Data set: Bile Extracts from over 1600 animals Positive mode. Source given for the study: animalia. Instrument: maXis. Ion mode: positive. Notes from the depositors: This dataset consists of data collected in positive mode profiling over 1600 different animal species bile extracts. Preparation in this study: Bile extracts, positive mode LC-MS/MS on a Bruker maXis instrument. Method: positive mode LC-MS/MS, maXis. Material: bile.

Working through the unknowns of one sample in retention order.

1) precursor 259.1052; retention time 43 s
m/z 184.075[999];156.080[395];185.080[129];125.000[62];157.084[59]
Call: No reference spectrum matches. Formula candidates: C14H15N2O3+ (score 0.30, explains 62%). Small ions: 156.080 C11H10N+.

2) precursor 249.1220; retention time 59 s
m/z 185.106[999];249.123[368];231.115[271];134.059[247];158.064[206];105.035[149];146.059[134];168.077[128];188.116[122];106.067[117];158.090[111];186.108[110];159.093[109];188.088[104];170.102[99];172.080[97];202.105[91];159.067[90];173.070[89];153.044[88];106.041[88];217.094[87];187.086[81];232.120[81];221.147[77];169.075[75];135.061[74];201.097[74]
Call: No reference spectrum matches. Formula candidates: C13H17N2O3+ (score 0.69, explains 49%). If right, neutral C13H16N2O3, [M+H]+. If C13H17N2O3+: peaks explained: 187.086 C11H11N2O+, 185.106 C12H13N2+, 173.070 C10H9N2O+, 169.075 C11H9N2+, 146.059 C9H8NO+, 134.059 C8H8NO+. Precursor loses CH2O2 + H2O to 185.106.

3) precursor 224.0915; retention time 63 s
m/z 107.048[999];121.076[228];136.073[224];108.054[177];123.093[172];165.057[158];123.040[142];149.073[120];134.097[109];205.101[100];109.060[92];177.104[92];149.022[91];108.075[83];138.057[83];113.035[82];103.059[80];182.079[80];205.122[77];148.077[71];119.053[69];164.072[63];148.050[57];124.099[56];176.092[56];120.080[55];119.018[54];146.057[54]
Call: C11H14NO4+; most likely C11H13NO4 as [M+H]+. No structure assigned.

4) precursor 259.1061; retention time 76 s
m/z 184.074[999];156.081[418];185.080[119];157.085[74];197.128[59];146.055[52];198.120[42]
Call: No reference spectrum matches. Formula candidates: C14H15N2O3+ (score 0.64, explains 47%). If right, neutral C14H14N2O3, [M+H]+.

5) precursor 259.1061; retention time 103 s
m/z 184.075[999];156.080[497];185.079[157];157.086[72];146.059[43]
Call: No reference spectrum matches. Formula candidates: C14H15N2O3+ (score 0.88, explains 70%). If right, neutral C14H14N2O3, [M+H]+. If C14H15N2O3+: main product ions: 156.080 C11H10N+, 146.059 C9H8NO+.

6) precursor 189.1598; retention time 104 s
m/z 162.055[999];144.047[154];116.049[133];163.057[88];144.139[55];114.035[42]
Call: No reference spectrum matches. No formula scored well. Small ions: 144.139 C8H18NO+.

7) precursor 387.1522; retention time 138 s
m/z 194.080[999] [C10H12NO3+];195.089[121];121.021[105];152.032[99];327.078[89];177.090[80] [C11H13O2+];176.074[75];191.057[74];193.095[73];225.096[67];169.063[60] [C12H9O+];198.093[59];192.060[58];181.096[53] [C9H13N2O2+];207.089[52];141.104[51];192.107[50];210.120[50];194.002[49];185.160[48];175.117[47];201.123[46] [C9H17N2O3+];185.137[45];239.037[45];122.034[44];121.109[43];215.078[43];126.083[42]
Call: Tentative composition C20H23N2O6+. A better scan would help confirm this. (p = 0.73)

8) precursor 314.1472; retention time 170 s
m/z 272.137[999] [C15H18N3O2+ (C2H2O lost)];175.084[707];227.118[289] [C14H15N2O+ (C3H5NO2 lost)];255.113[243] [C15H15N2O2+ (C2H5NO lost)];158.059[210] [C10H8NO+];273.139[190];176.089[153];201.101[125] [C12H13N2O+];132.045[104] [C8H6NO+];95.048[69] [C6H7O+];122.060[66] [C7H8NO+];298.095[61];186.053[54] [C11H8NO2+];159.060[53];164.056[53];182.079[50];130.067[46];195.044[44] [C13H7O2+];234.131[44];268.105[44] [C15H14N3O2+ (C2H6O lost)];217.075[43] [C15H9N2+ (C2H11NO3 lost)];157.066[42];228.124[40]
Call: Tentative composition C17H20N3O3+. A better scan would help confirm this. (p = 0.77)

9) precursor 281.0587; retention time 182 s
m/z 146.059[999] [C9H8NO+];128.049[351] [C9H6N+];147.063[117];174.053[89] [C10H8NO2+];204.046[61] [C11H10NOS+ (CH3NO3 lost)];155.060[57] [C10H7N2+];206.073[49];263.052[43];185.072[41] [C11H9N2O+ (CH4O3S lost)]
Call: Tentative composition C12H13N2O4S+. (p = 0.62).
Structure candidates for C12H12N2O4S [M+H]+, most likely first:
- 2-(quinoline-2-carbonylamino)ethanesulfonic acid, O=C(NCCS(=O)(=O)O)c1ccc2ccccc2n1 39%
- not listed 61%

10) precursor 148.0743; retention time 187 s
m/z 103.054[999] [C8H7+ (CH3NO lost)];118.063[498] [C8H8N+ (CH2O lost)];117.058[270];131.050[241];104.059[144];119.070[123];132.050[93];102.048[91];115.001[78];146.058[73];133.014[57];105.065[53];136.098[48];122.062[40]
Call: [M+H]+ of C9H9NO, probably Cinnamamide, NC(=O)C=Cc1ccccc1. (p = 0.74).
Structure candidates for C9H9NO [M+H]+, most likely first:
- Cinnamamide, NC(=O)C=Cc1ccccc1 74%
- not listed 26%

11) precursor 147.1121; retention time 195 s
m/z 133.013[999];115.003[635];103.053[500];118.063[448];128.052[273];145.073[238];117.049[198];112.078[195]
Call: Tentative composition C6H15N2O2+. Much of the strong signal is not assigned to this ion.

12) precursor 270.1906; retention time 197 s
m/z 211.145[999] [C11H19N2O2+ (CH5N3 lost)];183.149[661] [C10H19N2O+ (C2H5N3O lost)];270.190[127] [C12H24N5O2+ (precursor)];98.061[123] [C5H8NO+];212.149[104];166.124[84];141.101[80] [C7H13N2O+];193.128[64];110.061[49] [C6H8NO+]
Call: Tentatively cyclo(L-Leu-Arg), CC(C)CC1NC(=O)C(CCCNC(=N)N)NC1=O or a related isomer (C12H23N5O2, [M+H]+). (p = 0.60).
Structure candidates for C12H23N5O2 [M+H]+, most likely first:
- cyclo(L-Leu-Arg), CC(C)CC1NC(=O)C(CCCNC(=N)N)NC1=O 60%
- CCC(C)C1NC(=O)C(CCCNC(=N)N)NC1=O (in silico) 5%
- not listed 35%

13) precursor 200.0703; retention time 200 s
m/z 182.060[999] [C12H8NO+ (H2O lost)];154.065[819] [C11H8N+ (CH2O2 lost)];146.060[223] [C9H8NO+ (C3H2O lost)];128.049[170] [C9H6N+ (*c1ccc2ccccc2n1)];200.071[170] [C12H10NO2+ (precursor)];155.067[124];183.061[121];156.080[57] [C11H10N+ (CO2 lost)]
Call: [M+H]+ of C12H9NO2, probably 3-quinolin-2-ylprop-2-enoic acid, O=C(O)C=Cc1ccc2ccccc2n1. (p = 0.74).
Structure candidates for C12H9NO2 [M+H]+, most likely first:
- 3-quinolin-2-ylprop-2-enoic acid, O=C(O)C=Cc1ccc2ccccc2n1 74%
- not listed 26%

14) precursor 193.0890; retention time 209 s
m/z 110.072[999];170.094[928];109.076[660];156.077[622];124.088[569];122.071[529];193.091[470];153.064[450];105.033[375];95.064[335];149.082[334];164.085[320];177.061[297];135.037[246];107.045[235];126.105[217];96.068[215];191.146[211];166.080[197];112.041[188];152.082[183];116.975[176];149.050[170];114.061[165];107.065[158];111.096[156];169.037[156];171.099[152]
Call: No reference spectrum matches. No formula scored well. Precursor loses HCN to 166.080.

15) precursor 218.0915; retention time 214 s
m/z 148.076[999] [C9H10NO+ (C2H2N2O lost)];218.091[947] [C11H12N3O2+ (precursor)];133.051[741];146.059[644] [C9H8NO+ (C2H4N2O lost)];203.069[560];107.048[560] [C7H7O+];120.081[233] [C8H10N+ (C3H2N2O2 lost)];131.049[231] [C9H7O+ (C2H5N3O lost)];149.074[156];130.066[144] [C9H8N+ (C2H4N2O2 lost)];190.098[139] [C10H12N3O+ (CO lost)];134.053[130];121.063[122];147.062[116];175.073[90];103.053[88] [C8H7+];146.034[83] [C7H4N3O+ (C4H8O lost)];144.082[60];132.056[57] [C7H6N3+ (C4H6O2 lost)];110.071[55] [C5H8N3+];204.068[53];119.046[51];136.046[48];202.068[46];145.031[44];114.062[42];186.064[41] [C10H8N3O+ (CH4O lost)]
Call: Tentatively CN1C(=N)NC(=O)C1=Cc1ccc(O)cc1 (C11H11N3O2, [M+H]+). (p = 0.66).
Structure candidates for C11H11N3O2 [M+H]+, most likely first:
- CN1C(=N)NC(=O)C1=Cc1ccc(O)cc1 66%
- not listed 34%

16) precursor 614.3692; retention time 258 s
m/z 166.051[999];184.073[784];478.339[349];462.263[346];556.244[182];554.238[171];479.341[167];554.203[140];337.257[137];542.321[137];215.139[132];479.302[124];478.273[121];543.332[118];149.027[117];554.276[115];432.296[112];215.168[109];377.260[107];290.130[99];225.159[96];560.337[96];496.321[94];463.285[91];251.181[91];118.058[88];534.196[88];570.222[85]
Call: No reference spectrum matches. No formula scored well.

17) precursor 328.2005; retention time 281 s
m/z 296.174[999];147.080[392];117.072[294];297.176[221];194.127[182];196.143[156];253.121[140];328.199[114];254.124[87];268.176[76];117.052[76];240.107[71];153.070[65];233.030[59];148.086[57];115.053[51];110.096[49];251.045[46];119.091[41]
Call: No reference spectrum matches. Formula candidates: C19H26N3O2+ (score 0.46, explains 61%). Precursor loses CH4O to 296.174.

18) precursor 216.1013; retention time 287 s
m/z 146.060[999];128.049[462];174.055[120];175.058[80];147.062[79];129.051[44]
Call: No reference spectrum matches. Formula candidates: C13H14NO2+ (score 0.63, explains 41%). If right, neutral C13H13NO2, [M+H]+. If C13H14NO2+: assigned ions: 174.055 C10H8NO2+, 146.060 C9H8NO+, 128.049 C9H6N+. Precursor loses C3H6 to 174.055.

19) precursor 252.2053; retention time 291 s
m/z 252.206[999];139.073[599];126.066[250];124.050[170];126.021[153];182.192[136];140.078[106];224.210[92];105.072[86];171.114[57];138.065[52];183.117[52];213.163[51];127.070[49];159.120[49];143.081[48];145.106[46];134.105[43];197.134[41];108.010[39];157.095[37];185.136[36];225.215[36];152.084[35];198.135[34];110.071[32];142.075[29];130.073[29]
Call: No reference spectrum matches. Formula candidates: C14H26N3O+ (score 0.09, explains 44%). Precursor loses CO to 224.210.
